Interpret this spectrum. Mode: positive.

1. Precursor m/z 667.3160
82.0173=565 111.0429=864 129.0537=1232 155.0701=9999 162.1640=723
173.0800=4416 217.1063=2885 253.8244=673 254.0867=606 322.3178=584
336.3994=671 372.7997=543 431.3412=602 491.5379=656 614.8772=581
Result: Ion C30H51O16+, likely [M+H]+ of C30H50O16; structure open. A better scan would help confirm this. Retention 12.4 min.

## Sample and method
Acquired on: Q Exactive
Sample: run type: blank
Project: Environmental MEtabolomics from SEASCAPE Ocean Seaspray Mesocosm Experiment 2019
